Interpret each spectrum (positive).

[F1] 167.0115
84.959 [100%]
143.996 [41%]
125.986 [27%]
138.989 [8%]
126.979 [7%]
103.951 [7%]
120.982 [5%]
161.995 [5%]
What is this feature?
Reads as inorganic or metal-containing ion. tR 10.7 min.

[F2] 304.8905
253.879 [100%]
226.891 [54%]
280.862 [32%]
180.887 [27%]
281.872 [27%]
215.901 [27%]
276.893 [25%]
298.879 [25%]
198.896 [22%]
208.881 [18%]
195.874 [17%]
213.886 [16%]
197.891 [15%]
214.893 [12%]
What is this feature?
Reads as inorganic or metal-containing ion. tR 10.7 min.

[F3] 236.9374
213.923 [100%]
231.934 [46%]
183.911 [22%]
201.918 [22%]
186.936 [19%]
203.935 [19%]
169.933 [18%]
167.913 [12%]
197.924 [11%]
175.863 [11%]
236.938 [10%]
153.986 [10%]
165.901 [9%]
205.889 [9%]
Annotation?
Reads as inorganic or metal-containing ion. tR 10.7 min.

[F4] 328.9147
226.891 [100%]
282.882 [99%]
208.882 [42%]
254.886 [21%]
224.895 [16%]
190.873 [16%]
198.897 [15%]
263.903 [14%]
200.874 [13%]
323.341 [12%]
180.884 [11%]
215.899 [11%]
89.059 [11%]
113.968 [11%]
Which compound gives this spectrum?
Reads as inorganic or metal-containing ion. A better scan would help confirm this. tR 10.7 min.

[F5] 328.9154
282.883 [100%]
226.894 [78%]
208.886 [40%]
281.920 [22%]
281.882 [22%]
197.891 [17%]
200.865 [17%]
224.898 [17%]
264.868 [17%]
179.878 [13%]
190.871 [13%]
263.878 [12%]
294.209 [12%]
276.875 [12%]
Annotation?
Reads as inorganic or metal-containing ion. A better scan would help confirm this. tR 10.7 min.

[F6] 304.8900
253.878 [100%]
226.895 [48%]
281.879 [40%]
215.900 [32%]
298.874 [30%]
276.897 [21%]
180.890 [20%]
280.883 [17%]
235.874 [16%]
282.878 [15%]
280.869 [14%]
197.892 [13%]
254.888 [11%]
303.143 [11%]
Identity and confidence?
Reads as inorganic or metal-containing ion. tR 10.7 min.

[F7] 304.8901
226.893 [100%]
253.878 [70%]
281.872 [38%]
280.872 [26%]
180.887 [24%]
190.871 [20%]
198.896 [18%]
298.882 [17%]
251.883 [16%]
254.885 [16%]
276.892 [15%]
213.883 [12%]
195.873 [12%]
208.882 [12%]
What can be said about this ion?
Reads as inorganic or metal-containing ion. tR 10.8 min.

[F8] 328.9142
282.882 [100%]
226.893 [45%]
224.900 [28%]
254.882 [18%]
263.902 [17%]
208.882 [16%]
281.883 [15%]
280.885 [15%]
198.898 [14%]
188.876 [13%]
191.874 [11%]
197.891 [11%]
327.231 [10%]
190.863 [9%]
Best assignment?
Reads as inorganic or metal-containing ion. A better scan would help confirm this. tR 10.8 min.

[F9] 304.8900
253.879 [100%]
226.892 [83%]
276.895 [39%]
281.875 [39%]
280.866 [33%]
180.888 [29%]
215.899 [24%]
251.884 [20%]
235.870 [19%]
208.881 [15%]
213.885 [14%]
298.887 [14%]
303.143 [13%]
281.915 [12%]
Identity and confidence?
Reads as inorganic or metal-containing ion. tR 10.8 min.

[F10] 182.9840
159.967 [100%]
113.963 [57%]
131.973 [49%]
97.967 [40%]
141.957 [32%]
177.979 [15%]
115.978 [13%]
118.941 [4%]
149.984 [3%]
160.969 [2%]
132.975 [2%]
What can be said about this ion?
Reads as inorganic or metal-containing ion. tR 10.8 min.

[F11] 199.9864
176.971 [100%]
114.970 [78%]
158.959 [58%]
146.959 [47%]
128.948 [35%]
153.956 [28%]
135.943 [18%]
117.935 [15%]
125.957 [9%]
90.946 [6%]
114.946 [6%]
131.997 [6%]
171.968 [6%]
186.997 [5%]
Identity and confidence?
Reads as inorganic or metal-containing ion. tR 10.9 min.

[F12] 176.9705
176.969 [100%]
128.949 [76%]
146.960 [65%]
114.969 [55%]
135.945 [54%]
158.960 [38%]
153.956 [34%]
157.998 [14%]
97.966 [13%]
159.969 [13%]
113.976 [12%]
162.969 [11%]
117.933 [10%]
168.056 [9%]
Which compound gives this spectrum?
Reads as inorganic or metal-containing ion. tR 10.9 min.

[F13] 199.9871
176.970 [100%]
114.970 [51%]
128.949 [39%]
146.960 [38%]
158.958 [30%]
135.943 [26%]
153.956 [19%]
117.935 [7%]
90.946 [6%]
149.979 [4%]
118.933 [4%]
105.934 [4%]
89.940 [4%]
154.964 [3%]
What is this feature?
Reads as inorganic or metal-containing ion. tR 10.9 min.

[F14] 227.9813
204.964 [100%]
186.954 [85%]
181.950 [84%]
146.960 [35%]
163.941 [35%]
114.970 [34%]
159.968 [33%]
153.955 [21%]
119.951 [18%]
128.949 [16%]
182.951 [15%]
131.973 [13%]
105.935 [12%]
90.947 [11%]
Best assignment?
Reads as inorganic or metal-containing ion. tR 10.9 min.

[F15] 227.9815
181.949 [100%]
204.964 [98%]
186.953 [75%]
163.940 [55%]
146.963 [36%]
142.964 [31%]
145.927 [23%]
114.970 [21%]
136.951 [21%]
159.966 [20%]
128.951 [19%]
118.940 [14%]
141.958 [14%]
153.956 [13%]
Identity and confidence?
Reads as inorganic or metal-containing ion. tR 10.9 min.

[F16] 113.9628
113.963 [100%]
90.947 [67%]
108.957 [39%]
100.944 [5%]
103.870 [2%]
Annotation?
Reads as inorganic or metal-containing ion. tR 11.0 min.

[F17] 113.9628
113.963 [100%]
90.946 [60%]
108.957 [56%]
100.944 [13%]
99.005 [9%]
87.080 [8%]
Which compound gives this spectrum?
Likely iron adduct ion: FeC2H4NO+. tR 11.0 min.

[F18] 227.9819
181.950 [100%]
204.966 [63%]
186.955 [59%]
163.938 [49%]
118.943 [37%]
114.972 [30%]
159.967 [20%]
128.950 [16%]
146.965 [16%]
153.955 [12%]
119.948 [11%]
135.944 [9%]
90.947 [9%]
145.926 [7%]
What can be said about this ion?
Reads as inorganic or metal-containing ion. tR 11.0 min.

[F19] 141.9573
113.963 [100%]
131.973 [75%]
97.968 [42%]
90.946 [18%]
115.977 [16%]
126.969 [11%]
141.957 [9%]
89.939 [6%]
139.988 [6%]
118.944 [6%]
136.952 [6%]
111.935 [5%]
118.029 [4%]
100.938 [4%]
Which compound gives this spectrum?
Reads as inorganic or metal-containing ion. tR 11.0 min.

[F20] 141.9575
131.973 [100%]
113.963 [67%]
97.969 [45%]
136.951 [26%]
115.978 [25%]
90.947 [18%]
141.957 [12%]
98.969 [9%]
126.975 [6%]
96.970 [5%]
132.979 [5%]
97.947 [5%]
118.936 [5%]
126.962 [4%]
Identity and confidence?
Reads as inorganic or metal-containing ion. tR 11.0 min.

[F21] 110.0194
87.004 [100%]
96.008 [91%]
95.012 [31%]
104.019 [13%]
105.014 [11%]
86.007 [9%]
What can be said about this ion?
Likely magnesium adduct ion: MgC2H4N3O+. A better scan would help confirm this. tR 11.0 min.

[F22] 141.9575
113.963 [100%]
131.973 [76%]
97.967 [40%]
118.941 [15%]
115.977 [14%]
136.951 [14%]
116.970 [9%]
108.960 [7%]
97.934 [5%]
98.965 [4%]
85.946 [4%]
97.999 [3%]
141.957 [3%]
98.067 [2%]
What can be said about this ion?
Reads as inorganic or metal-containing ion. tR 11.0 min.

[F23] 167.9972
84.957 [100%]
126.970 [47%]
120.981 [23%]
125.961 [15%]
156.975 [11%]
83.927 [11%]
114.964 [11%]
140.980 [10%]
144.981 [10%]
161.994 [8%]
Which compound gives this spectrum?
Reads as inorganic or metal-containing ion. A better scan would help confirm this. tR 11.1 min.

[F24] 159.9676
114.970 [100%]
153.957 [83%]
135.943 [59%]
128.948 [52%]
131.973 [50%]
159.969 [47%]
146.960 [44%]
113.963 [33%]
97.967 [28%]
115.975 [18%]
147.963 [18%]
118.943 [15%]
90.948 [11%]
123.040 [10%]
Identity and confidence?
Reads as inorganic or metal-containing ion. tR 11.1 min.

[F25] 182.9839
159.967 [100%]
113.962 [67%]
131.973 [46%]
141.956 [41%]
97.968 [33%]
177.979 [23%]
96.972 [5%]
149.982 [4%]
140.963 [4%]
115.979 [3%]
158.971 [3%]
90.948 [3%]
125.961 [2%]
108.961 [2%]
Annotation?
Reads as inorganic or metal-containing ion. tR 11.2 min.

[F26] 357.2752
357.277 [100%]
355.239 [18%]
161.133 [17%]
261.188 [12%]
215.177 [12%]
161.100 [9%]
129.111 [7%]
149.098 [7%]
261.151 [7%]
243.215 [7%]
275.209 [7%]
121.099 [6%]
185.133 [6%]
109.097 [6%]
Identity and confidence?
Tentative composition C24H37O2+. A better scan would help confirm this. tR 11.7 min.

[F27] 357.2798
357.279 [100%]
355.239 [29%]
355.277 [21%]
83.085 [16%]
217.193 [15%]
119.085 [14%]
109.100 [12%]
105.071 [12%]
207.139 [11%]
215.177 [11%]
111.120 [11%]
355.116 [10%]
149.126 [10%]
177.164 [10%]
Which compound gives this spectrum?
Tentative composition C24H37O2+. A better scan would help confirm this. tR 11.7 min.

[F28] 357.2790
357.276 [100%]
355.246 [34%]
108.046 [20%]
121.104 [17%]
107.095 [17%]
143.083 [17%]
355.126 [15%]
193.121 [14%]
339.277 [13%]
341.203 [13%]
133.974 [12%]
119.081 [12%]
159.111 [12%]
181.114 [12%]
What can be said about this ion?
Tentative composition C24H37O2+. A better scan would help confirm this. Some main peaks are unassigned, so the spectrum may be mixed. tR 11.7 min.

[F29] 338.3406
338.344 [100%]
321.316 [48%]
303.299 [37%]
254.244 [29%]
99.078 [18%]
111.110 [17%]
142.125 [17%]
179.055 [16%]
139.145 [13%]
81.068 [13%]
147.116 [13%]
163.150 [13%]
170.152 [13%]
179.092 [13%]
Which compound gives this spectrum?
No confident match or formula. tR 11.8 min.

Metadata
Sample origin: Homo sapiens
Instrument: maXis
Study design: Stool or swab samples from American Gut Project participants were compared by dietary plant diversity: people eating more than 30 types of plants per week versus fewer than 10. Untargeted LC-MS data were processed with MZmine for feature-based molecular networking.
Method: maXis QTOF LC-MS
Title: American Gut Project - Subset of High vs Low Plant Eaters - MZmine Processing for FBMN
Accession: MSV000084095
